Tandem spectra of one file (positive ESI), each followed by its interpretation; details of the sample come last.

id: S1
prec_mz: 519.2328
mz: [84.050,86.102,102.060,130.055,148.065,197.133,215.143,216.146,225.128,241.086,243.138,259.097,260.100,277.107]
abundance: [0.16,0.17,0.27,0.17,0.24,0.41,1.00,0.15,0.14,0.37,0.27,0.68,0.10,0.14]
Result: Ion C21H35N4O11+, likely [M+H]+ of C21H34N4O11; structure open. Class: Polypeptides. This scan alone may not settle the call. Estimated probability 0.87. Eluted at 1.2 min.

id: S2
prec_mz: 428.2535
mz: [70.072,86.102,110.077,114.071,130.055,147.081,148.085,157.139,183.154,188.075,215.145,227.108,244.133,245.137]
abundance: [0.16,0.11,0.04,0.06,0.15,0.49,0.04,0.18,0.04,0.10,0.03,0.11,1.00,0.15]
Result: Tentative composition C19H34N5O6+. Estimated probability 0.62. Eluted at 1.2 min.
Structure candidates for C19H33N5O6 [M+H]+, most likely first: CCC(C)C(NC(=O)C(C)N)C(=O)N1CCCC1C(=O)NC(CCC(N)=O)C(=O)O (in silico), p=0.09; CC(C)CC(NC(=O)C(C)N)C(=O)N1CCCC1C(=O)NC(CCC(N)=O)C(=O)O (in silico), p=0.04; not listed, p=0.87

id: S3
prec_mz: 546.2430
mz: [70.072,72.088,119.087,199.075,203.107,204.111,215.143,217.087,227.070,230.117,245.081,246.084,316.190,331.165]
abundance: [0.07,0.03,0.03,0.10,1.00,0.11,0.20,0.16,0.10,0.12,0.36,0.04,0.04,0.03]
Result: Ion C22H36N5O11+, likely [M+H]+ of C22H35N5O11; structure open. Estimated probability 0.90. Eluted at 1.3 min.
Structure candidates for C22H35N5O11 [M+H]+, most likely first: CC(C)C(NC(=O)C(CCC(=O)O)NC(=O)C(N)CC(=O)O)C(=O)N1CCCC1C(=O)NC(CO)C(=O)O (in silico), p=0.13; CC(C)C(NC(=O)C(CC(=O)O)NC(=O)C(N)CCC(=O)O)C(=O)N1CCCC1C(=O)NC(CO)C(=O)O (in silico), p=0.04; not listed, p=0.83

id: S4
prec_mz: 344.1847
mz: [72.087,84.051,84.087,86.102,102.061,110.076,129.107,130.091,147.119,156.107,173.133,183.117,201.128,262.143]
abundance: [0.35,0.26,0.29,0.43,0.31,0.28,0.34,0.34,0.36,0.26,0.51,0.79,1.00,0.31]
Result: Tentative composition C15H26N3O6+. This spectrum alone may not be enough to confirm it. Much of the strong signal is not assigned to this ion. Eluted at 1.3 min.

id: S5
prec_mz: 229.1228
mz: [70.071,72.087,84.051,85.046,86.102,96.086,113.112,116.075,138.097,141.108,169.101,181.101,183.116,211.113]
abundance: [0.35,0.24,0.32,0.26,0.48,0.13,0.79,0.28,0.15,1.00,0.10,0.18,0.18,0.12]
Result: Precursor loses H2O to 211.113, CH2O2 to 183.116, C2H4O2 to 169.101. Eluted at 1.3 min.

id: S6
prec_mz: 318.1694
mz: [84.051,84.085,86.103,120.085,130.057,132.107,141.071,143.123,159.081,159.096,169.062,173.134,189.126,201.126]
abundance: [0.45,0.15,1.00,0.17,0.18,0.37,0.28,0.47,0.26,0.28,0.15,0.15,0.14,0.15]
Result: Tentative composition C13H24N3O6+. This spectrum alone may not be enough to confirm it. Much of the strong signal is not assigned to this ion. Eluted at 1.3 min.

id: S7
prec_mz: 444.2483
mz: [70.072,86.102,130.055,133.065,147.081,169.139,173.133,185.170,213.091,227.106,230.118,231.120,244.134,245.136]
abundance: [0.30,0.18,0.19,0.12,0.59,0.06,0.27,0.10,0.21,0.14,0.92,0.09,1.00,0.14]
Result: Ion C19H34N5O7+, likely [M+H]+ of C19H33N5O7; structure open. This scan alone may not settle the call. Estimated probability 0.75. Eluted at 1.3 min.

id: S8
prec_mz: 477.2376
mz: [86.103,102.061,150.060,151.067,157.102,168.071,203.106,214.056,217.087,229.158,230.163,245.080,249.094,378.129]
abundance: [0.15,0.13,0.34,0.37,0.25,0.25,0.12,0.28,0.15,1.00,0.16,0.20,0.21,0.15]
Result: Ion C20H37N4O7S+, likely [M+H]+ of C20H36N4O7S; structure open. This scan alone may not settle the call. Estimated probability 0.79. Eluted at 1.4 min.
Structure candidates for C20H36N4O7S [M+H]+, most likely first: CCC(C)C(NC(=O)C1CCCN1C(=O)C(CCS(C)=O)NC(=O)C(N)C(C)O)C(=O)O (in silico), p=0.07; CC(C)CC(NC(=O)C1CCCN1C(=O)C(CCS(C)=O)NC(=O)C(N)C(C)O)C(=O)O (in silico), p=0.03; not listed, p=0.90

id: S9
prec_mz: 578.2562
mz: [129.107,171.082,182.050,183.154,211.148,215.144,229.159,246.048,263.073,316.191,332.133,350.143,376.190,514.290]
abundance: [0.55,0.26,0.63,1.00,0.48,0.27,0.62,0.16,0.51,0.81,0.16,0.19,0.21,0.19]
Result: Ion C23H40N5O10S+, likely [M+H]+ of C23H39N5O10S; structure open. This scan alone may not settle the call. Estimated probability 0.82. Eluted at 1.4 min.

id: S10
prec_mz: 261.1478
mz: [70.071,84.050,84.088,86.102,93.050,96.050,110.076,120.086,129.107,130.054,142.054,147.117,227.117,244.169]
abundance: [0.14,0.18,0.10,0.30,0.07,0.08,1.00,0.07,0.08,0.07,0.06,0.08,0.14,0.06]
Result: Tentative composition C11H21N2O5+. This spectrum alone may not be enough to confirm it. Much of the strong signal is not assigned to this ion. Eluted at 1.5 min.

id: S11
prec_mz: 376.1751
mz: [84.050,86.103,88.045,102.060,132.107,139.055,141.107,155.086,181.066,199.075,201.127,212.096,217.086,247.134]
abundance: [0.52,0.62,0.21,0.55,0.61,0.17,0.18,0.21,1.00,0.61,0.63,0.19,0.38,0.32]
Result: Precursor loses C5H7NO3 to 247.134. Eluted at 1.5 min.

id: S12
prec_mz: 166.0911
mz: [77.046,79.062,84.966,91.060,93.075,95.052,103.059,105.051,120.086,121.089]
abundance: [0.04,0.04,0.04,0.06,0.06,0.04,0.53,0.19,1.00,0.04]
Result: Candidate ion formulas, none certain: C6H16NO2S+ (score 0.33, explains 53%). Precursor loses CH2O2 to 120.086. Eluted at 1.5 min.

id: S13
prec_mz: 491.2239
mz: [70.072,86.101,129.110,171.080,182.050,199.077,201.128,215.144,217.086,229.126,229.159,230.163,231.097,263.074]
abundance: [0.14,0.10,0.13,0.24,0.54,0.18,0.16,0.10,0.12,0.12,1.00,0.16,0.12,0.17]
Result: Ion C20H35N4O8S+, likely [M+H]+ of C20H34N4O8S; structure open. This scan alone may not settle the call. Estimated probability 0.75. Eluted at 1.6 min.

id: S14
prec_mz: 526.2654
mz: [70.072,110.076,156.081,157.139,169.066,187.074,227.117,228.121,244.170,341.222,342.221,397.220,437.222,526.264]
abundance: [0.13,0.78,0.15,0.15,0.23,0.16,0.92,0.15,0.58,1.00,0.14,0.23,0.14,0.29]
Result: Tentatively CC(C)CC(NC(=O)CNC(=O)C(N)CCC(=O)O)C(=O)NC(Cc1cnc[nH]1)C(=O)NC(C)C(=O)O or a related isomer (C22H35N7O8, [M+H]+). Class: Polypeptides. Estimated probability 0.52. Eluted at 1.6 min.
Structure candidates for C22H35N7O8 [M+H]+, most likely first: CC(C)CC(NC(=O)CNC(=O)C(N)CCC(=O)O)C(=O)NC(Cc1cnc[nH]1)C(=O)NC(C)C(=O)O, p=0.24; CCC(C)C(NC(=O)CNC(=O)C(N)CCC(=O)O)C(=O)NC(Cc1cnc[nH]1)C(=O)NC(C)C(=O)O (in silico), p=0.03; not listed, p=0.73

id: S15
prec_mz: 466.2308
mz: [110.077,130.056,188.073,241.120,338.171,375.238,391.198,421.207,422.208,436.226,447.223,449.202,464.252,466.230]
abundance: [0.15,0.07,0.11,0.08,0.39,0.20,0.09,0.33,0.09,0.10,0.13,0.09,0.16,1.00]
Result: Ion C19H33N5NaO7+, likely [M+Na]+ of C19H33N5O7; structure open. Estimated probability 0.76. Eluted at 1.6 min.

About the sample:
Species: Staphylococcus aureus
Acquired on: maXis
Preparation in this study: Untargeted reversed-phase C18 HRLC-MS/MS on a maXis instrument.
Medium: RPMI
Method: RP-C18 untargeted LC-MS/MS, maXis
Title: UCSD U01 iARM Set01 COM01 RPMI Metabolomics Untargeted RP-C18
